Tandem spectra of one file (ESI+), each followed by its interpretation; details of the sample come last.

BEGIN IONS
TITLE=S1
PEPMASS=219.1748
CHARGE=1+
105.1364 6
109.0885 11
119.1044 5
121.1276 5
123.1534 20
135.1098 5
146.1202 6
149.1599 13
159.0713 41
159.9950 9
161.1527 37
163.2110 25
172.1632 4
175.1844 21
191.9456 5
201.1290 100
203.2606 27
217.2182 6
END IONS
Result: Best ion formula, uncertain: C15H23O+. A better scan would help confirm this. RT 9.2 min.

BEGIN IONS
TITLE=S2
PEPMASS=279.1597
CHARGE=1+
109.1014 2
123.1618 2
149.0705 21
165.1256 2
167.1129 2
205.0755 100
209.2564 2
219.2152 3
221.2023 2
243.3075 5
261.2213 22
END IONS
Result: Ion formula C16H23O4+; adduct and structure open. A better scan would help confirm this. Some main peaks are unassigned, so the spectrum may be mixed. RT 9.2 min.

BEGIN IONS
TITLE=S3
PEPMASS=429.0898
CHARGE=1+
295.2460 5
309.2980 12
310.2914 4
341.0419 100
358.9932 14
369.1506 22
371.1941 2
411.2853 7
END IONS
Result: Reads as siloxane background ion. A better scan would help confirm this. RT 9.4 min.

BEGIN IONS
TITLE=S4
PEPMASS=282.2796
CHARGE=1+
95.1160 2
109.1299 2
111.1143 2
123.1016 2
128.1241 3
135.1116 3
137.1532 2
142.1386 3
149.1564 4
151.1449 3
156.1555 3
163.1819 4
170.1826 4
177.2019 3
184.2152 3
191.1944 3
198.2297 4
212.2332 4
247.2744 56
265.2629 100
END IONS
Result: Ion formula C18H36NO+; adduct and structure open. A better scan would help confirm this. Some main peaks are unassigned, so the spectrum may be mixed. RT 9.5 min.

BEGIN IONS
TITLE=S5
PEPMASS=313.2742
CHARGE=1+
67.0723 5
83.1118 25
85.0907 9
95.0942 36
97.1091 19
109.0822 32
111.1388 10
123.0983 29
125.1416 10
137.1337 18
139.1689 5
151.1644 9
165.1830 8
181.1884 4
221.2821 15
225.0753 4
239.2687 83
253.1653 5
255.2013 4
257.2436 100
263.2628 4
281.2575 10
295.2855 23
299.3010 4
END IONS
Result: Ion formula C19H37O3+; adduct and structure open. A better scan would help confirm this. RT 9.5 min.

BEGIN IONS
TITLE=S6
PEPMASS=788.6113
97.1012 7 C7H13+
111.1171 5 C8H15+
117.0913 14 C6H13O2+
125.1328 2
131.0707 6 C6H11O3+
133.0864 100 C6H13O3+
135.1019 2
161.1177 3
175.0971 4 C8H15O4+
177.1127 34 C8H17O4+
184.0742 2
221.1394 6 C10H21O5+
269.2852 3
313.3111 6 C20H41O2+
357.3381 3
788.6166 2 C40H86NO13+ (precursor)
END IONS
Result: Tentatively CCCCCCCCCCCCCCCCOCCOCCOCCOCCOCCOCCOCCOCCOCCOCCOCCOCCO or a related isomer (C40H82O13, [M+NH4]+). RT 9.6 min.
Chance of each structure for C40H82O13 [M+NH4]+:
  CCCCCCCCCCCCCCCCOCCOCCOCCOCCOCCOCCOCCOCCOCCOCCOCCOCCO 0.58
  CCCCCCCCC(CCCCCC)COCCOCCOCCOCCOCCOCCOCCOCCOCCOCCOCCOCCO 0.04
  other 0.38

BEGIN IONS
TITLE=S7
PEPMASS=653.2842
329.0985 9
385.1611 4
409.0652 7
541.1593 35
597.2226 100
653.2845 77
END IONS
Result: Neutral losses: C4H8 to 597.2226. Candidate ion formulas, none certain: C36H40F3N2O6+, score 0.47. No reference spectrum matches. RT 9.6 min.

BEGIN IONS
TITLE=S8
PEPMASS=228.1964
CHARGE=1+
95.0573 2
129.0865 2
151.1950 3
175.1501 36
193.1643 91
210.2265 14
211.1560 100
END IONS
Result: Ion formula C13H26NO2+; adduct and structure open. A better scan would help confirm this. Some main peaks are unassigned, so the spectrum may be mixed. RT 9.6 min.

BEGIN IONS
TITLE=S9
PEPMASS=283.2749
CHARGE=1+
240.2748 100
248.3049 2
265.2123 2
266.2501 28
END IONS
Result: Best ion formula, uncertain: C17H35N2O+. A better scan would help confirm this. Some main peaks are unassigned, so the spectrum may be mixed. RT 9.7 min.

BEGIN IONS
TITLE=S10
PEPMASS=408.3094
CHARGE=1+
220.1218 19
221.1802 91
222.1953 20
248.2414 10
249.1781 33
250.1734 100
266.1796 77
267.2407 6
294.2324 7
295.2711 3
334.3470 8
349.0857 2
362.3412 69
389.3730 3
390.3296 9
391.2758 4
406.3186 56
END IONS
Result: Best ion formula, uncertain: C22H43NNaO4+. This ion alone may not settle the call. Some main peaks are unassigned, so the spectrum may be mixed. RT 9.7 min.

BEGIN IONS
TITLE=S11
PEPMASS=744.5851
97.1012 8 C7H13+
111.1171 6 C8H15+
117.0914 12 C6H13O2+
125.1329 2
131.0708 5 C6H11O3+
133.0864 100 C6H13O3+
175.0970 4
177.1127 34 C8H17O4+
221.1391 6 C10H21O5+
265.1658 2
269.2850 3
313.3113 6 C20H41O2+
357.3374 2
727.5588 2
END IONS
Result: Tentatively CCCCCCCCCCCCCCCCOCCOCCOCCOCCOCCOCCOCCOCCOCCOCCOCCO or a related isomer (C38H78O12, [M+NH4]+). Likely class: Organooxygen compounds. RT 9.7 min.
Chance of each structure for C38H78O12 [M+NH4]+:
  CCCCCCCCCCCCCCCCOCCOCCOCCOCCOCCOCCOCCOCCOCCOCCOCCO 0.62
  other 0.38

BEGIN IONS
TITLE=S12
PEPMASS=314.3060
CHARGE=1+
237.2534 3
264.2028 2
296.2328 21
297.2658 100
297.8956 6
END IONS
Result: Ion formula C19H40NO2+; adduct and structure open. RT 9.8 min.

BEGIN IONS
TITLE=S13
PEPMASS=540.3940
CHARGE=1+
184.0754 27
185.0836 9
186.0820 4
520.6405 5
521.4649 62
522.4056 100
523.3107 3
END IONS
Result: Best ion formula, uncertain: C27H57NO7P+. The selected precursor is its M+2 isotope peak. RT 10.0 min.

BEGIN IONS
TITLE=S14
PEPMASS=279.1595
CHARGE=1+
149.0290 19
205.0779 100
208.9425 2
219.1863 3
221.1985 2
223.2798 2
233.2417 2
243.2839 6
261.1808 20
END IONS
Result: Ion formula C16H23O4+; adduct and structure open. A better scan would help confirm this. Some main peaks are unassigned, so the spectrum may be mixed. RT 10.0 min.

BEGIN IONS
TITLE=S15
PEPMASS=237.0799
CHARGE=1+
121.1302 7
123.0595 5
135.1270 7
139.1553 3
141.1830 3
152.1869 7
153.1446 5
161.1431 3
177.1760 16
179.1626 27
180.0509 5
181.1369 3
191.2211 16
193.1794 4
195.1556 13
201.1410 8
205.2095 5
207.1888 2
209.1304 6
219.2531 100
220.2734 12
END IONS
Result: Best ion formula, uncertain: C12H14ClN2O+. A better scan would help confirm this. RT 10.0 min.

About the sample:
Acquired on: LTQ Velos ETD
Preparation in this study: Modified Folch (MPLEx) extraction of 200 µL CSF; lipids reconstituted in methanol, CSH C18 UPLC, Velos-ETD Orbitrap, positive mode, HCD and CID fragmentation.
Method: lipidomics LC-MS/MS positive mode
Run type: pooled QC
Data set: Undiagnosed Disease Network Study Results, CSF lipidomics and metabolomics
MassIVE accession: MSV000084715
